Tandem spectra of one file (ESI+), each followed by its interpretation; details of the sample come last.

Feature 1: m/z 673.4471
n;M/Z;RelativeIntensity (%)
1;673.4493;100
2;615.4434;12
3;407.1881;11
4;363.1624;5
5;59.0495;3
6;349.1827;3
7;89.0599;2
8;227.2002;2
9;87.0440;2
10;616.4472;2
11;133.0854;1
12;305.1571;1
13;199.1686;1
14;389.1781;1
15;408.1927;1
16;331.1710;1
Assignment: Tentatively CCCCCCCCCCCCCCCCCC(=O)OCCOCCOCCOCCOCCOCCOCCOCC(=O)O or a related isomer (C34H66O11, [M+Na]+). Elutes at 8.4 min.
Candidates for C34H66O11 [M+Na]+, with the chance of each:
  CCCCCCCCCCCCCCCCCC(=O)OCCOCCOCCOCCOCCOCCOCCOCC(=O)O: 63%
  other: 37%
Fragment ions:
  59.0495 = C3H7O+
  87.0440 = C4H7O2+
  89.0599 = C4H9O2+
  199.1686 = C12H23O2+
  227.2002 = C14H27O2+
  305.1571 = C12H26NaO7+
  349.1827 = C14H30NaO8+
  363.1624 = C14H28NaO9+
  389.1781 = C16H30NaO9+
  407.1881 = C16H32NaO10+
  615.4434 = C32H64NaO9+
  673.4493 = precursor

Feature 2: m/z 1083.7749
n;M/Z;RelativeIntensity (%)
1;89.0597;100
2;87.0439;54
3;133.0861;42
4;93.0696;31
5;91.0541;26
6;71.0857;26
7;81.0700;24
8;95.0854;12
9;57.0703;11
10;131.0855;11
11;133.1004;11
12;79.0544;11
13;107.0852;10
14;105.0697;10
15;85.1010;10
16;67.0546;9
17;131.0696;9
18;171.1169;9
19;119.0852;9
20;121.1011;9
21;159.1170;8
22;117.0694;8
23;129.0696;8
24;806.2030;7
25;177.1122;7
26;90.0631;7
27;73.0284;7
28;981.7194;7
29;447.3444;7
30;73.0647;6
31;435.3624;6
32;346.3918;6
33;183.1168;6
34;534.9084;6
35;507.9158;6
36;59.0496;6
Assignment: Small ions: 171.1169 C13H15+, 159.1170 C12H15+, 131.0855 C10H11+, 129.0696 C10H9+, 121.1011 C9H13+, 119.0852 C9H11+, 117.0694 C9H9+, 107.0852 C8H11+, 105.0697 C8H9+, 95.0854 C7H11+, 93.0696 C7H9+, 91.0541 C7H7+, 89.0597 C4H9O2+, 87.0439 C4H7O2+, 85.1010 C6H13+, 81.0700 C6H9+, 79.0544 C6H7+, 73.0647 C4H9O+, 73.0284 C3H5O2+, 71.0857 C5H11+, 67.0546 C5H7+, 59.0496 C3H7O+, 57.0703 C4H9+. Elutes at 8.6 min.

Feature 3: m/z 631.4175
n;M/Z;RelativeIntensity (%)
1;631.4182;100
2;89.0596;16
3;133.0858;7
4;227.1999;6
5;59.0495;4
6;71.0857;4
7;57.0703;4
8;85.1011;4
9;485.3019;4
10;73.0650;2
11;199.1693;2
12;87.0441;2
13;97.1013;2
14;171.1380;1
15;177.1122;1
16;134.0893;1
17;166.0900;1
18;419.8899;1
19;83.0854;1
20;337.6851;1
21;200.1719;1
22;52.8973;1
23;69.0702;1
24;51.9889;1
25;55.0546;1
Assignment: Small ions: 171.1380 C10H19O2+, 97.1013 C7H13+, 89.0596 C4H9O2+, 87.0441 C4H7O2+, 85.1011 C6H13+, 83.0854 C6H11+, 73.0650 C4H9O+, 71.0857 C5H11+, 59.0495 C3H7O+, 57.0703 C4H9+. Ranked ion formulas (unconfirmed): C37H59O8+ (79% of fragment height). Elutes at 8.5 min.

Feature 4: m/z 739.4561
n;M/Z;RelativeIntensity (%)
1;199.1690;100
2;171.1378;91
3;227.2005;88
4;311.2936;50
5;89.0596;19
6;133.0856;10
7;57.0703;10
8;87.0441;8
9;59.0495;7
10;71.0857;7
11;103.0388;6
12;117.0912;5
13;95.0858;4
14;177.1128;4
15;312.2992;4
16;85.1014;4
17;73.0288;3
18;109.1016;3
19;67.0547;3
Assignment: Small ions: 171.1378 C10H19O2+, 117.0912 C6H13O2+, 103.0388 C4H7O3+, 89.0596 C4H9O2+, 87.0441 C4H7O2+, 71.0857 C5H11+, 59.0495 C3H7O+, 57.0703 C4H9+. Elutes at 8.4 min.

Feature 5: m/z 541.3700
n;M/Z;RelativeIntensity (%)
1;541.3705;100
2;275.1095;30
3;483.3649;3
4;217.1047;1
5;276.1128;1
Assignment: Likely CCCCCCCCCCCCCCCCCC(=O)OCCOCCOCCOCCOCC(=O)O or a close isomer (C28H54O8, [M+Na]+). Class: Carboxylic acids and derivatives. Elutes at 8.5 min.
Candidates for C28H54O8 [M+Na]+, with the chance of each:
  CCCCCCCCCCCCCCCCCC(=O)OCCOCCOCCOCCOCC(=O)O: 79%
  other: 21%
Fragment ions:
  217.1047 = C8H18NaO5+
  275.1095 = C10H20NaO7+
  483.3649 = C26H52NaO6+
  541.3705 = precursor

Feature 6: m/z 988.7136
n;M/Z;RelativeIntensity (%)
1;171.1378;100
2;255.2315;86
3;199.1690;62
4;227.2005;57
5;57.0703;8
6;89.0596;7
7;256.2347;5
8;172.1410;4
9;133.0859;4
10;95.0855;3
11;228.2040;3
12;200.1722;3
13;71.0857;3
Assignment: Ion formula probably C50H102NO17+. Elutes at 8.7 min.
Candidates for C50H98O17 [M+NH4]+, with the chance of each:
  CCCCCCCCCCCCCC(=O)OCCOCCOCCOCCOCCOCCOCCOCCOCCOCCOCCOCCOCCOCCOC(=O)CCCCCCC (in silico): 17%
  other: 83%
Fragment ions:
  57.0703 = C4H9+
  89.0596 = C4H9O2+
  171.1378 = C10H19O2+
  199.1690 = C12H23O2+
  227.2005 = C14H27O2+
  255.2315 = C16H31O2+

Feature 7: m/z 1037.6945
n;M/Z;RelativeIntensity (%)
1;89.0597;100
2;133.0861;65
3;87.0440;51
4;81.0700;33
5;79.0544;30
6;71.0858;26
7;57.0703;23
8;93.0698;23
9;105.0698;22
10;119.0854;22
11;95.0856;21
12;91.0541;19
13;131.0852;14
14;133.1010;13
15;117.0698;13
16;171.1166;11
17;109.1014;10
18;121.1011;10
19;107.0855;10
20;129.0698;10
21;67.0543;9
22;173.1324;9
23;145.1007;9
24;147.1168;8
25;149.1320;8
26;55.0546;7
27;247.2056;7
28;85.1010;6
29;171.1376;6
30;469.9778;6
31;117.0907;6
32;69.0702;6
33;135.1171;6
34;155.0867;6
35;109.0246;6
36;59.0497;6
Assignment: Small ions: 173.1324 C13H17+, 171.1376 C10H19O2+, 171.1166 C13H15+, 149.1320 C11H17+, 147.1168 C11H15+, 145.1007 C11H13+, 135.1171 C10H15+, 131.0852 C10H11+, 129.0698 C10H9+, 121.1011 C9H13+, 119.0854 C9H11+, 117.0907 C6H13O2+, 117.0698 C9H9+, 109.1014 C8H13+, 107.0855 C8H11+, 105.0698 C8H9+, 95.0856 C7H11+, 93.0698 C7H9+, 91.0541 C7H7+, 89.0597 C4H9O2+, 87.0440 C4H7O2+, 85.1010 C6H13+, 81.0700 C6H9+, 79.0544 C6H7+, 71.0858 C5H11+, 69.0702 C5H9+, 67.0543 C5H7+, 59.0497 C3H7O+, 57.0703 C4H9+, 55.0546 C4H7+. Elutes at 8.7 min.

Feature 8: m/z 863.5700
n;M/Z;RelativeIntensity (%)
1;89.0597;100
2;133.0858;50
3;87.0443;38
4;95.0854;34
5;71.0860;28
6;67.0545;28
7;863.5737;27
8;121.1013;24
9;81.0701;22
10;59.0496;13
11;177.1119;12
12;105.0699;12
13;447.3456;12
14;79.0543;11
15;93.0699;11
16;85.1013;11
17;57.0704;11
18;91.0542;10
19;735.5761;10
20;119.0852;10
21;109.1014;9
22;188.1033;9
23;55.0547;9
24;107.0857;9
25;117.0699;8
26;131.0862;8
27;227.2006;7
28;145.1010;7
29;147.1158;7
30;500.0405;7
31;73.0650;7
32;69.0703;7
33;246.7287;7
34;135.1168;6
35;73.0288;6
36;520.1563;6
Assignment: Small ions: 145.1010 C11H13+, 135.1168 C10H15+, 121.1013 C9H13+, 119.0852 C9H11+, 117.0699 C9H9+, 109.1014 C8H13+, 107.0857 C8H11+, 105.0699 C8H9+, 95.0854 C7H11+, 93.0699 C7H9+, 91.0542 C7H7+, 89.0597 C4H9O2+, 87.0443 C4H7O2+, 85.1013 C6H13+, 81.0701 C6H9+, 79.0543 C6H7+, 73.0650 C4H9O+, 73.0288 C3H5O2+, 71.0860 C5H11+, 69.0703 C5H9+, 67.0545 C5H7+, 59.0496 C3H7O+, 57.0704 C4H9+, 55.0547 C4H7+. Elutes at 8.7 min.

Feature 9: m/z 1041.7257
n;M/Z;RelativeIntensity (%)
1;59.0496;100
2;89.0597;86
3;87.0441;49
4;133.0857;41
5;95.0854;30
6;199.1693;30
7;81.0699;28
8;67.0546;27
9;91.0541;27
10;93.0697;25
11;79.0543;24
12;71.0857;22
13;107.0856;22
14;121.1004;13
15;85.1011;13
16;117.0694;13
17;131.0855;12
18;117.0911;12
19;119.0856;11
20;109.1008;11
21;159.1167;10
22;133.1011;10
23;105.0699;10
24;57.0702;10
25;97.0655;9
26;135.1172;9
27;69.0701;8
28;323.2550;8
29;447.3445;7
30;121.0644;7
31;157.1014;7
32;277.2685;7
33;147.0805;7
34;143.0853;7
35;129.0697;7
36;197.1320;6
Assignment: Ion formula probably C52H106NaO18+. Another ion of the same compound would help confirm this. Elutes at 8.7 min.
Fragment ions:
  57.0702 = C4H9+
  59.0496 = C3H7O+
  67.0546 = C5H7+
  69.0701 = C5H9+
  71.0857 = C5H11+
  79.0543 = C6H7+
  81.0699 = C6H9+
  85.1011 = C6H13+
  87.0441 = C4H7O2+
  89.0597 = C4H9O2+
  91.0541 = C7H7+
  93.0697 = C7H9+
  95.0854 = C7H11+
  97.0655 = C6H9O+
  105.0699 = C8H9+
  107.0856 = C8H11+
  109.1008 = C8H13+
  117.0694 = C9H9+
  117.0911 = C6H13O2+
  119.0856 = C9H11+
  121.0644 = C8H9O+
  121.1004 = C9H13+
  129.0697 = C10H9+
  131.0855 = C10H11+
  135.1172 = C10H15+
  143.0853 = C11H11+
  147.0805 = C10H11O+
  157.1014 = C12H13+
  159.1167 = C12H15+
  197.1320 = C15H17+
  199.1693 = C12H23O2+
  323.2550 = C18H36NaO3+

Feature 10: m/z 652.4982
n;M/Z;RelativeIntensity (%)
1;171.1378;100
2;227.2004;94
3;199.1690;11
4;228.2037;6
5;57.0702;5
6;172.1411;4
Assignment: Tentatively CCCCCCCCCCCC(=O)OCCOCCOCCOCCOCCOCCOCCOC(=O)CCCCCCC or a related isomer (C34H66O10, [M+NH4]+). Elutes at 8.6 min.
Candidates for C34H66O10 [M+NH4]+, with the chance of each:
  CCCCCCCCCCCC(=O)OCCOCCOCCOCCOCCOCCOCCOC(=O)CCCCCCC: 53%
  CCCCCCCCCCCC(=O)OCCOCCOCCOCCOCCOCCOCCOC(=O)C(CC)CCCC: 21%
  other: 26%
Fragment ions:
  57.0702 = C4H9+
  171.1378 = C10H19O2+
  199.1690 = C12H23O2+
  227.2004 = C14H27O2+

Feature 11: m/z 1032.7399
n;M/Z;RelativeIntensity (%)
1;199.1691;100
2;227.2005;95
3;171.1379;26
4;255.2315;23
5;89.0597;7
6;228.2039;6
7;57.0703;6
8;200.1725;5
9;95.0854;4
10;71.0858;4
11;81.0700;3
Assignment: Small ions: 171.1379 C10H19O2+, 89.0597 C4H9O2+, 57.0703 C4H9+. Elutes at 8.7 min.

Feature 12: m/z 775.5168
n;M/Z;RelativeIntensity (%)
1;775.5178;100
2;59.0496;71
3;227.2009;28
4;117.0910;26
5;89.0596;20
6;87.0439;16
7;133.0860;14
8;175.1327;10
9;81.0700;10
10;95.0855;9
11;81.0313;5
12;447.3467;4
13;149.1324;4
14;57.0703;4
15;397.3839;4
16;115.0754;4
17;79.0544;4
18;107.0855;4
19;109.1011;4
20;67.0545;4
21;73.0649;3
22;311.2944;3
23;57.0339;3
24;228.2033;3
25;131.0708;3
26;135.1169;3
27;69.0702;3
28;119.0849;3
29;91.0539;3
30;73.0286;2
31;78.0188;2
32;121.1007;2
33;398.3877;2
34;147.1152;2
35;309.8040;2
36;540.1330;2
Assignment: Small ions: 149.1324 C11H17+, 117.0910 C6H13O2+, 115.0754 C6H11O2+, 109.1011 C8H13+, 107.0855 C8H11+, 95.0855 C7H11+, 89.0596 C4H9O2+, 87.0439 C4H7O2+, 81.0700 C6H9+, 79.0544 C6H7+, 67.0545 C5H7+, 59.0496 C3H7O+, 57.0703 C4H9+. Elutes at 8.7 min.

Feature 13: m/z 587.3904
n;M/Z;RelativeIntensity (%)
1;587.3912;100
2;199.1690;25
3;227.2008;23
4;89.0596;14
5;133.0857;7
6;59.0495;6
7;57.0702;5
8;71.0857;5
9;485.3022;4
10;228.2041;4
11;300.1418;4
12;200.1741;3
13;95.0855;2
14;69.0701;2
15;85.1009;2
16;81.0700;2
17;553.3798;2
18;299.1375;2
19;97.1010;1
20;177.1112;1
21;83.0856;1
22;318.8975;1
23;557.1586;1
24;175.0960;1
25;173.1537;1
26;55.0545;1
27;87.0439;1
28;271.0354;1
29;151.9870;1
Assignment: Small ions: 97.1010 C7H13+, 95.0855 C7H11+, 89.0596 C4H9O2+, 85.1009 C6H13+, 83.0856 C6H11+, 81.0700 C6H9+, 71.0857 C5H11+, 69.0701 C5H9+, 59.0495 C3H7O+, 57.0702 C4H9+. Ranked ion formulas (unconfirmed): C30H55N2O9+ (83% of fragment height). Elutes at 8.6 min.

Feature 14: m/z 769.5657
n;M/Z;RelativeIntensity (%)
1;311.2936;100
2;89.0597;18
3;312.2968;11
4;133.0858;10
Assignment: Tentatively CCCCCCCCCCCCCCCCCC(=O)OCCOCCOCCOCCOCCOCCOCCOCCOCCOCCOCCO or a related isomer (C40H80O13, [M+H]+). Elutes at 8.4 min.
Candidates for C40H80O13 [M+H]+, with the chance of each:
  CCCCCCCCCCCCCCCCCC(=O)OCCOCCOCCOCCOCCOCCOCCOCCOCCOCCOCCO: 67%
  other: 33%
Fragment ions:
  89.0597 = C4H9O2+
  311.2936 = C20H39O2+

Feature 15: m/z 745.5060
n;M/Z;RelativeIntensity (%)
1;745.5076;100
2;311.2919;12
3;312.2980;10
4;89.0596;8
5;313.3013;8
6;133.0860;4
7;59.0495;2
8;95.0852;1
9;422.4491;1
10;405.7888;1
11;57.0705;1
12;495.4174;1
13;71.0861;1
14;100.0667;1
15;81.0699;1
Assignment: Ion formula probably C38H74NaO12+. Elutes at 8.5 min.

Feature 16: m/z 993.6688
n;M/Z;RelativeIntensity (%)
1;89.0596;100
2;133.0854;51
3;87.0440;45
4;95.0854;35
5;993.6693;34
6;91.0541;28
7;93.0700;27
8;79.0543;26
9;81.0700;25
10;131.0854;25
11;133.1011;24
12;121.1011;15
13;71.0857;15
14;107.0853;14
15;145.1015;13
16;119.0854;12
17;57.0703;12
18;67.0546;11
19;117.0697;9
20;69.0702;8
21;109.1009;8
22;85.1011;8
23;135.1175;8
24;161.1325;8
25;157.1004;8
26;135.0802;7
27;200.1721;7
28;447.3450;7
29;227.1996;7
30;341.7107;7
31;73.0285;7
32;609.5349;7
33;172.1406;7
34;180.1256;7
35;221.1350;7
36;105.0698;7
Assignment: Ion formula probably C50H98NaO17+. Another ion of the same compound would help confirm this. Elutes at 8.7 min.
Fragment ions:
  57.0703 = C4H9+
  67.0546 = C5H7+
  69.0702 = C5H9+
  71.0857 = C5H11+
  73.0285 = C3H5O2+
  79.0543 = C6H7+
  81.0700 = C6H9+
  85.1011 = C6H13+
  87.0440 = C4H7O2+
  89.0596 = C4H9O2+
  91.0541 = C7H7+
  93.0700 = C7H9+
  95.0854 = C7H11+
  105.0698 = C8H9+
  107.0853 = C8H11+
  109.1009 = C8H13+
  117.0697 = C9H9+
  119.0854 = C9H11+
  121.1011 = C9H13+
  131.0854 = C10H11+
  135.0802 = C9H11O+
  135.1175 = C10H15+
  145.1015 = C11H13+
  157.1004 = C12H13+
  161.1325 = C12H17+
  227.1996 = C14H27O2+
  993.6693 = precursor

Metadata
Organism: Homo sapiens
Acquired on: Q Exactive
Study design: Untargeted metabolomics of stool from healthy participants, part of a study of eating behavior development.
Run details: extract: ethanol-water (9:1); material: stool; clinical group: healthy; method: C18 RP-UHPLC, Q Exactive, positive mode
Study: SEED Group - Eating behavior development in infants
Keywords: Metabolomics
Repository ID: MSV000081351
